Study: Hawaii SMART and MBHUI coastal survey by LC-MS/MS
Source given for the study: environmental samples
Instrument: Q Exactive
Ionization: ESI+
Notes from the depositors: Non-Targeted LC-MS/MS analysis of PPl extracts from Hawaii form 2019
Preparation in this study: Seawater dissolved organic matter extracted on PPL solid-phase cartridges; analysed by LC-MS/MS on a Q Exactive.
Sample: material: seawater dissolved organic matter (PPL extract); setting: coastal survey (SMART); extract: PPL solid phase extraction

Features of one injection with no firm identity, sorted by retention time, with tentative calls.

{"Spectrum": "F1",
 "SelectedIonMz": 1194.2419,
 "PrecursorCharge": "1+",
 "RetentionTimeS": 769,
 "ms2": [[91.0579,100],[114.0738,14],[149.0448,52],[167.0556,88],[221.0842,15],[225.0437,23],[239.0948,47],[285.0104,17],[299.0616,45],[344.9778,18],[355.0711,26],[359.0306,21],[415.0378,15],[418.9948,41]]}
Reads as siloxane background ion.

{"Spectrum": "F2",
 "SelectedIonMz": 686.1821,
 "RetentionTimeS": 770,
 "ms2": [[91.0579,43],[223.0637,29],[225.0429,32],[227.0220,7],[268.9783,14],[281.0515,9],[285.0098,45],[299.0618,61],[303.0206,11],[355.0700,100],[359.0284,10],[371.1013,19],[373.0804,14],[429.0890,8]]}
Reads as siloxane background ion.

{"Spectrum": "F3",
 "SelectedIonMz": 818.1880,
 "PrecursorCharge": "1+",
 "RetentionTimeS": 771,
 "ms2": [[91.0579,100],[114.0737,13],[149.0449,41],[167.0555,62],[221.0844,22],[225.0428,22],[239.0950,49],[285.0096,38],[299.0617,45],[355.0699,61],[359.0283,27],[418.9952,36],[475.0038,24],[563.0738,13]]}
Reads as siloxane background ion.

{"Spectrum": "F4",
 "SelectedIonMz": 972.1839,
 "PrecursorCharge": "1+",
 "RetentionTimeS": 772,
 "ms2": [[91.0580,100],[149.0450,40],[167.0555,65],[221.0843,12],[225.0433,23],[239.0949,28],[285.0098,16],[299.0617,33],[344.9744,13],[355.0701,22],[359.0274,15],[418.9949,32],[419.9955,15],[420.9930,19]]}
Reads as siloxane background ion.

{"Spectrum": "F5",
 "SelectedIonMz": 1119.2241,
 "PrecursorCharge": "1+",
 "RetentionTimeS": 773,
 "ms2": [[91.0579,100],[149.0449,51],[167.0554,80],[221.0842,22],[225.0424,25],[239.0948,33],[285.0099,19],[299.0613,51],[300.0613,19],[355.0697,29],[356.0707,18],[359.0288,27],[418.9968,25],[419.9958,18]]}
Reads as siloxane background ion.

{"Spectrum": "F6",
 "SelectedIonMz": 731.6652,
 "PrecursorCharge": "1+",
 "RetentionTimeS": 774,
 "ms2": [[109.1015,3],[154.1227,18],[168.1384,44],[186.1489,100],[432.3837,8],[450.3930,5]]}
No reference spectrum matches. Tentative formulas, best first: C46H87N2O4+, score 0.59. Top candidate: [M+H]+ of C46H86N2O4. Under C46H87N2O4+: fragments: 432.3837 C28H50NO2+, 186.1489 C10H20NO2+, 168.1384 C10H18NO+, 154.1227 C9H16NO+.

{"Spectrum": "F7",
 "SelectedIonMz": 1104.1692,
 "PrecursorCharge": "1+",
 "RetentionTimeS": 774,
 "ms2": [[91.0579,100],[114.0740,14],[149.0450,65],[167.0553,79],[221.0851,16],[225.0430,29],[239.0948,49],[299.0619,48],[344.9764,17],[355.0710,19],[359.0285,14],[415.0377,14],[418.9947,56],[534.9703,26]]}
Reads as siloxane background ion.

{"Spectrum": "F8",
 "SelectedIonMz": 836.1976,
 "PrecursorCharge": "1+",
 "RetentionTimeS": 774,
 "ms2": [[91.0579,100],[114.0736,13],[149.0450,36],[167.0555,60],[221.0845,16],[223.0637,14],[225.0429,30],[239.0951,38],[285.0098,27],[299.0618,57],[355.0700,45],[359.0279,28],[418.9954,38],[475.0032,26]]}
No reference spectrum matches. No formula scored well. Fragments with one fitting formula: 149.0450 C5H9O5+.

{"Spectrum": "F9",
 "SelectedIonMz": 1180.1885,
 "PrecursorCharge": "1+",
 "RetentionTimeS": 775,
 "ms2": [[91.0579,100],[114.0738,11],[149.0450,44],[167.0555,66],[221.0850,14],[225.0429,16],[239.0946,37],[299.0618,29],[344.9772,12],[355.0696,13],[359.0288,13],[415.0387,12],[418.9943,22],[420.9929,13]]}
Reads as siloxane background ion.

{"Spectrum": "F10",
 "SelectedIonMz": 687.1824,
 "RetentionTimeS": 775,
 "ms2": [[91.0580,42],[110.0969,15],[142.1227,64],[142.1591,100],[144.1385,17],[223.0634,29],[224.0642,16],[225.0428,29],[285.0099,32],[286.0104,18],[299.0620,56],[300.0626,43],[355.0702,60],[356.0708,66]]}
Reads as siloxane background ion. A better scan would help confirm this.

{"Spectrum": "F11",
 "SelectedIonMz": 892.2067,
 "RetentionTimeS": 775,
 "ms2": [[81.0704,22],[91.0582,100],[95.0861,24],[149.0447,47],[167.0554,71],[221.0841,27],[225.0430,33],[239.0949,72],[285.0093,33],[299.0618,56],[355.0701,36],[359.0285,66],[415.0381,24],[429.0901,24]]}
Reads as siloxane background ion.

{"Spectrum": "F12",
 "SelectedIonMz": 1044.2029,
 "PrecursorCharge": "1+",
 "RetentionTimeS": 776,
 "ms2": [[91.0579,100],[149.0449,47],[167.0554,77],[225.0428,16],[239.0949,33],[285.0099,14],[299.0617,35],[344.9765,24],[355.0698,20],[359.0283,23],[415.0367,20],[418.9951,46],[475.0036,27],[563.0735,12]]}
Reads as siloxane background ion.

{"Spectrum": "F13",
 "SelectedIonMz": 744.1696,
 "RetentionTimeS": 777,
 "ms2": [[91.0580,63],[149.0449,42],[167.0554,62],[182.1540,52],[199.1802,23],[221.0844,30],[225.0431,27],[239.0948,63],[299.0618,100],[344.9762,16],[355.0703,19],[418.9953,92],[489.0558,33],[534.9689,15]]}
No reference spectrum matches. No formula scored well. Fragments with one fitting formula: 149.0449 C5H9O5+.

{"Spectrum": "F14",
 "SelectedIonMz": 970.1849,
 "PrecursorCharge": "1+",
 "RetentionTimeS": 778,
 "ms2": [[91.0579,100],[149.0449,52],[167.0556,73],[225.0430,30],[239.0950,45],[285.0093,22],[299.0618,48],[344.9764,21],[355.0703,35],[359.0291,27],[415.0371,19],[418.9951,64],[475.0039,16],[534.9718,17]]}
Reads as siloxane background ion.

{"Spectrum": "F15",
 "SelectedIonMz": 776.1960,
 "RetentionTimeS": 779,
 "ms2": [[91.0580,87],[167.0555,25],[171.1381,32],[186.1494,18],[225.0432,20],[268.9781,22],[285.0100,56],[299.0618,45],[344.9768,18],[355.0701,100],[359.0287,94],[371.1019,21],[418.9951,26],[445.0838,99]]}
Reads as siloxane background ion.

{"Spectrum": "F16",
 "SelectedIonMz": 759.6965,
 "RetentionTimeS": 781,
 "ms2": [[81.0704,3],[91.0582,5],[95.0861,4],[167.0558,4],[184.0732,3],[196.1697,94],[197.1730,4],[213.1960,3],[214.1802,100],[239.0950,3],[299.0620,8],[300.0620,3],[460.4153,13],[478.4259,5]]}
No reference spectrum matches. Tentative formulas, best first: C48H91N2O4+, score 0.41.

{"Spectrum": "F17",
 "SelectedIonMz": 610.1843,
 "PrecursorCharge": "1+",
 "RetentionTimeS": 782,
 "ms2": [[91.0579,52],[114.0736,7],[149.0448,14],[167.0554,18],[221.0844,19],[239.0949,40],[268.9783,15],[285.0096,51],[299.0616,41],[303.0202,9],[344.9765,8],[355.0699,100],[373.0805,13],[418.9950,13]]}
Reads as siloxane background ion.

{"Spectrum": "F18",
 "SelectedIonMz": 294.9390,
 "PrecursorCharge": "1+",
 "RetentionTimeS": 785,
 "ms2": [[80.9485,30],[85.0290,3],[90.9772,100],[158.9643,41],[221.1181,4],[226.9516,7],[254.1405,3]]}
Reads as inorganic or metal-containing ion.

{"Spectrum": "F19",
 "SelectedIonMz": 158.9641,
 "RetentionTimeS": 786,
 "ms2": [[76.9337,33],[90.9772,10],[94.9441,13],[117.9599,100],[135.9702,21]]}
Reads as inorganic or metal-containing ion.

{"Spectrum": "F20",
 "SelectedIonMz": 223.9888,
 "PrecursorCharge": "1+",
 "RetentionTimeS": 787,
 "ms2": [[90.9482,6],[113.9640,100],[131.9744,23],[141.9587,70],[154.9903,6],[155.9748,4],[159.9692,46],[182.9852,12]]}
Reads as inorganic or metal-containing ion.

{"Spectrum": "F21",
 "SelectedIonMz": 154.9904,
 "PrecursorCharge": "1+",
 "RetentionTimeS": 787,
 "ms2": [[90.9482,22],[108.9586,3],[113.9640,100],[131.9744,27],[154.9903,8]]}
Reads as inorganic or metal-containing ion.

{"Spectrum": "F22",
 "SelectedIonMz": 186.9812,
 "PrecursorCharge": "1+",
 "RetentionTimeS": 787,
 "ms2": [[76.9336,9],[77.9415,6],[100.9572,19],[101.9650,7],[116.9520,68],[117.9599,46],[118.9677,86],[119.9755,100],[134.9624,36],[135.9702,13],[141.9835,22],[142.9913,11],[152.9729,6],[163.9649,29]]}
Reads as inorganic or metal-containing ion.

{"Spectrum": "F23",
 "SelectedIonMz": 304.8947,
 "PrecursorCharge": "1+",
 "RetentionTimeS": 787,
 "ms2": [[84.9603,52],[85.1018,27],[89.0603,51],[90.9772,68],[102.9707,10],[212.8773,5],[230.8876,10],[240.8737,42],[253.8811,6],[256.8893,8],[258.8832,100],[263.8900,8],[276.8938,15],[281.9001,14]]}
Reads as inorganic or metal-containing ion.

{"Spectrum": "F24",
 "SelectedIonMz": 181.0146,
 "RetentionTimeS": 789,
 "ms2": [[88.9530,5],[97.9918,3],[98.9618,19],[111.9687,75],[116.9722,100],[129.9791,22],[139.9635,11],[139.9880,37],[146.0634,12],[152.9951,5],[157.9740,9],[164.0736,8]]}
Reads as inorganic or metal-containing ion.

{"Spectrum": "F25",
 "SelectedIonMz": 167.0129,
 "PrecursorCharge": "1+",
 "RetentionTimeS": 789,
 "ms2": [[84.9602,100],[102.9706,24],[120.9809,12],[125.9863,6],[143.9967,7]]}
Reads as inorganic or metal-containing ion.

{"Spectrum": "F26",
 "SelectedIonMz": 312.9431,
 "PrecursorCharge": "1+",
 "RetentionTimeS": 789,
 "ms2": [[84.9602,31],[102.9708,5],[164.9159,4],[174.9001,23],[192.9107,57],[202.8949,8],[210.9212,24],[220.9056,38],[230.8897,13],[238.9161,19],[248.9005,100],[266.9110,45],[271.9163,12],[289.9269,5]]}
Reads as inorganic or metal-containing ion.

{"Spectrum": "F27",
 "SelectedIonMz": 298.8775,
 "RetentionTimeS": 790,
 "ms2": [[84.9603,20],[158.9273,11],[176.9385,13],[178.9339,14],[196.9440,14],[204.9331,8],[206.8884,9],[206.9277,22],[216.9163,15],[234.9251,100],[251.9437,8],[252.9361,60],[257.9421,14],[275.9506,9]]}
Reads as inorganic or metal-containing ion.

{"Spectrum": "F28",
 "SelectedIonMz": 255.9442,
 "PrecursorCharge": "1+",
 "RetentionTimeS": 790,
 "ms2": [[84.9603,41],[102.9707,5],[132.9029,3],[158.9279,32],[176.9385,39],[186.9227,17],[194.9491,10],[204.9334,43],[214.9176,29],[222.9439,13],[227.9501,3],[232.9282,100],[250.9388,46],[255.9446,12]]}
Reads as inorganic or metal-containing ion.

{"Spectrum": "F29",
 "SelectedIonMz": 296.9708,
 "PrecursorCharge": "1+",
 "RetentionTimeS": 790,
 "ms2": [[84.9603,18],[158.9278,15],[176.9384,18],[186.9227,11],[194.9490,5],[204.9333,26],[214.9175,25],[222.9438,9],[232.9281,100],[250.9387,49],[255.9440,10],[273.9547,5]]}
Reads as inorganic or metal-containing ion.
